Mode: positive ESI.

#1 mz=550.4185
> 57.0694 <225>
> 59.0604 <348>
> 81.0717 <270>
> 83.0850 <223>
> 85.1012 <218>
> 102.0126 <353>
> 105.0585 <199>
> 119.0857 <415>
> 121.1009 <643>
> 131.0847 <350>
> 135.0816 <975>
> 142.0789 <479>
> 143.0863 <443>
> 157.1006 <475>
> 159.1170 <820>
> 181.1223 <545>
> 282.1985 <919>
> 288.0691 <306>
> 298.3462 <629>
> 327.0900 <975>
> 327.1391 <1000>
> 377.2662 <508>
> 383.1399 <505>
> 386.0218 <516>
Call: By mass alone: 159.1170 C12H15+, 157.1006 C12H13+, 121.1009 C9H13+, 119.0857 C9H11+, 85.1012 C6H13+, 83.0850 C6H11+, 59.0604 C2H7N2+, 57.0694 C4H9+. No formula scored well. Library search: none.

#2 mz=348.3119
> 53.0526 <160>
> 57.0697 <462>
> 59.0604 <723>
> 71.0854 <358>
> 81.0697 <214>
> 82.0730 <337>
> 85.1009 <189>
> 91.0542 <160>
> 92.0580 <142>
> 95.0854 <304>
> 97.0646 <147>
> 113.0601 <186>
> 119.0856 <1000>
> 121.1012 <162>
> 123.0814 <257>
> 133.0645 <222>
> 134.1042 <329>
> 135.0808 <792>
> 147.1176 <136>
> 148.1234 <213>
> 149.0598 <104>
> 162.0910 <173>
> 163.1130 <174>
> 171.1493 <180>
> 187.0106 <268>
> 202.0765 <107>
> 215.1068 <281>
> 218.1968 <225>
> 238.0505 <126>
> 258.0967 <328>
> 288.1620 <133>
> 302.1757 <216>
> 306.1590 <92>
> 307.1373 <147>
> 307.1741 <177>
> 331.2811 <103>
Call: By mass alone: 135.0808 C9H11O+, 121.1012 C9H13+, 119.0856 C9H11+, 113.0601 C6H9O2+, 97.0646 C6H9O+, 95.0854 C7H11+, 91.0542 C7H7+, 85.1009 C6H13+, 81.0697 C6H9+, 71.0854 C5H11+, 59.0604 C2H7N2+, 57.0697 C4H9+. Possible markers: 91.0542 (benzyl or tropylium). No formula scored well. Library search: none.

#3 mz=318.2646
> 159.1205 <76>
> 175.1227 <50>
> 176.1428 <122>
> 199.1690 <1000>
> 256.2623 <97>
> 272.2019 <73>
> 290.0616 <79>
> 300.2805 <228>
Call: Ion formula probably C17H36NO4+. (p = 0.84).
Annotated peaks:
199.1690: C12H23O2+
256.2623: C16H34NO+

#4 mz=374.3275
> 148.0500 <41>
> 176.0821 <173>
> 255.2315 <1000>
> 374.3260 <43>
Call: Formula candidates: C21H44NO4+ (57% of fragment height). If right, neutral C21H40O4, [M+NH4]+. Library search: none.

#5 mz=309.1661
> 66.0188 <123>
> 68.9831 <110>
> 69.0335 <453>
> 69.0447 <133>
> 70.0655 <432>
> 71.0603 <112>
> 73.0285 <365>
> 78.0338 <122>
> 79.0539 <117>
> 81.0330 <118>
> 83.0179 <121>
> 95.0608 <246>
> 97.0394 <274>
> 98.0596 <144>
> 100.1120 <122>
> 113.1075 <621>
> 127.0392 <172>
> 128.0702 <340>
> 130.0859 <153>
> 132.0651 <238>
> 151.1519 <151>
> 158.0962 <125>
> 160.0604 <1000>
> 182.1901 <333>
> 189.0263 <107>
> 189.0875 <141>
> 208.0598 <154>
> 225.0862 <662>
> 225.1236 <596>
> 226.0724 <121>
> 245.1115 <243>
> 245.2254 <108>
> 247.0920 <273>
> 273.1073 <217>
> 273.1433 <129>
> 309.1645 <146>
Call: Ion formula probably C12H25N2O7+. This spectrum alone may not be enough to confirm it. (p = 0.65).
Ranked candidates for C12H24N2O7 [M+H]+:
fructosyl-lysine, NC(CCCCNCC(=O)C(O)C(O)C(O)CO)C(=O)O, p=0.19
something else, p=0.81
Annotated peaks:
69.0335: C4H5O+
69.0447: C3H5N2+
70.0655: C4H8N+
71.0603: C3H7N2+
73.0285: C3H5O2+
78.0338: C5H4N+
79.0539: C6H7+
81.0330: C5H5O+
95.0608: C5H7N2+
97.0394: C4H5N2O+
98.0596: C5H8NO+
100.1120: C6H14N+
113.1075: C6H13N2+
127.0392: C6H7O3+
128.0702: C6H10NO2+
130.0859: C6H12NO2+
132.0651: C5H10NO3+
158.0962: C11H12N+
160.0604: C6H10NO4+
189.0875: C7H13N2O4+
225.0862: C10H13N2O4+
225.1236: C11H17N2O3+
247.0920: C9H15N2O6+
273.1433: C12H21N2O5+
309.1645: C12H25N2O7+ (precursor)

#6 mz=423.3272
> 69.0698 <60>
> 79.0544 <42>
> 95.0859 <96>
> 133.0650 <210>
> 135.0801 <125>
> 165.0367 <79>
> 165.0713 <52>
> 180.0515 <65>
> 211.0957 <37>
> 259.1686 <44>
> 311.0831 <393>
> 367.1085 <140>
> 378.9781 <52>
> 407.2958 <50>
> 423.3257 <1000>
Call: By mass alone: 95.0859 C7H11+, 79.0544 C6H7+, 69.0698 C5H9+. No formula scored well. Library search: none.

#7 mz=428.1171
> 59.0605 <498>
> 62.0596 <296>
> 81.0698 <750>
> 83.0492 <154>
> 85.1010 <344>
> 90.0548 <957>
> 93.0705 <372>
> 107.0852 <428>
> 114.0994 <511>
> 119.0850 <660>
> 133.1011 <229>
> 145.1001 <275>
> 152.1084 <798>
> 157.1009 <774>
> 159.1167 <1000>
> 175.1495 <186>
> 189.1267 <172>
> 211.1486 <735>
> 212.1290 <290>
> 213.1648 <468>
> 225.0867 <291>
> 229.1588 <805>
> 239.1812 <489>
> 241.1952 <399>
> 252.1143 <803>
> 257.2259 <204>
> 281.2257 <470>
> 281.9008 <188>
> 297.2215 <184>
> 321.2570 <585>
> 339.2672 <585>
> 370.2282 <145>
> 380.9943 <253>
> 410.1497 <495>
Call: By mass alone: 159.1167 C12H15+, 157.1009 C12H13+, 133.1011 C10H13+, 119.0850 C9H11+, 107.0852 C8H11+, 93.0705 C7H9+, 90.0548 C3H8NO2+, 85.1010 C6H13+, 83.0492 C5H7O+, 81.0698 C6H9+, 62.0596 C2H8NO+, 59.0605 C2H7N2+. No formula scored well. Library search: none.

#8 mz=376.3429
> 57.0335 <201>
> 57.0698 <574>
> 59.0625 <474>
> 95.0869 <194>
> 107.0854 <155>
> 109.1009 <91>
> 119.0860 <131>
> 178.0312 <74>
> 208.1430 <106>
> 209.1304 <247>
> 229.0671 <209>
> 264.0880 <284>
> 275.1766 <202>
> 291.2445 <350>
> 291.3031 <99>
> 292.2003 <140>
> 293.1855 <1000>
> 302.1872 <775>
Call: By mass alone: 119.0860 C9H11+, 109.1009 C8H13+, 107.0854 C8H11+, 57.0698 C4H9+, 57.0335 C3H5O+. No formula scored well. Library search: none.

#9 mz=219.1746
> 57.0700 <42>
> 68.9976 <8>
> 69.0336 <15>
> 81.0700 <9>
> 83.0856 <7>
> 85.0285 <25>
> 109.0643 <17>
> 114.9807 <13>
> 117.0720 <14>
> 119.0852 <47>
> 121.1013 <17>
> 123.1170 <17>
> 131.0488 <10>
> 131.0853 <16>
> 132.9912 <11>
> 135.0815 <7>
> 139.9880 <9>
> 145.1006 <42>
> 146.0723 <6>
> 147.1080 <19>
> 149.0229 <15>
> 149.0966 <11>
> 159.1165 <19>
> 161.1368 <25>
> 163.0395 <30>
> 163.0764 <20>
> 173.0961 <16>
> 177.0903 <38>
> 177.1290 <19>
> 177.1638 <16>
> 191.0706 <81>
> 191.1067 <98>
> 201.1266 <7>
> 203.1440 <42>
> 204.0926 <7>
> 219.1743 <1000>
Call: Ion formula probably C15H23O+.

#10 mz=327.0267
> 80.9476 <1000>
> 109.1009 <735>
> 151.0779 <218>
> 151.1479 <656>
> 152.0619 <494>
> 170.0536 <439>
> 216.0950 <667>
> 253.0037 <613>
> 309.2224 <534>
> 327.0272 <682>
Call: By mass alone: 109.1009 C8H13+. No formula scored well. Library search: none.

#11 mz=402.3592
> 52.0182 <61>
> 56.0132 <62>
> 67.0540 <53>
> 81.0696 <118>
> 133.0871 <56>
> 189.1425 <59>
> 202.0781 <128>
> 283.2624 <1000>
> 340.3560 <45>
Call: Formula candidates: C23H48NO4+ (66% of fragment height). Under C23H48NO4+: assigned ions: 340.3560 C22H46NO+, 283.2624 C18H35O2+, 81.0696 C6H9+, 67.0540 C5H7+. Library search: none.

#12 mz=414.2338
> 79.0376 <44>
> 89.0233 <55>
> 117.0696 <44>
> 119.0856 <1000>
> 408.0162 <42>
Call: Formula candidates: C17H36NO10+ (65% of fragment height). If right, neutral C17H32O10, [M+NH4]+. Under C17H36NO10+: main product ions: 119.0856 C9H11+, 117.0696 C9H9+, 89.0233 C3H5O3+. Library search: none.

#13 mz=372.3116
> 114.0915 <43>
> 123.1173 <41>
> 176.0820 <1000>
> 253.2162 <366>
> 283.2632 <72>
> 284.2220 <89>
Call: Ion formula probably C21H42NO4+.

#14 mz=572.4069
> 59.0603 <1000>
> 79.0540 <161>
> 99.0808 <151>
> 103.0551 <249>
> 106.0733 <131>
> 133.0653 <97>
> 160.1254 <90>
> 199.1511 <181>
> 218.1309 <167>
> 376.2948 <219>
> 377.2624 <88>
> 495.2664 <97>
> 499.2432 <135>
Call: By mass alone: 99.0808 C6H11O+, 79.0540 C6H7+, 59.0603 C2H7N2+. No formula scored well. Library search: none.

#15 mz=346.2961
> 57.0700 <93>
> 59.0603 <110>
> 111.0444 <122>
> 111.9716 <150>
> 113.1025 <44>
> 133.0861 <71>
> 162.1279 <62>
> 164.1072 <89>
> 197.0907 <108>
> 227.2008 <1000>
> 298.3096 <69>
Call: Ion formula probably C19H40NO4+. (p = 0.79).
Annotated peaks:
57.0700: C4H9+
111.0444: C6H7O2+
162.1279: C11H16N+
164.1072: C10H14NO+
227.2008: C14H27O2+

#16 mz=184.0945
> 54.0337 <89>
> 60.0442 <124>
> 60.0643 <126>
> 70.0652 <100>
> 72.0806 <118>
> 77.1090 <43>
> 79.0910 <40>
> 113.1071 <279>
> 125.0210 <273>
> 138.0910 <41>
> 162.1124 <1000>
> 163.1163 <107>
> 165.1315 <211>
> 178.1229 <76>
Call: Ion formula probably C7H15NNaO3+. This spectrum alone may not be enough to confirm it. Some main peaks are unassigned, so the spectrum may be mixed.
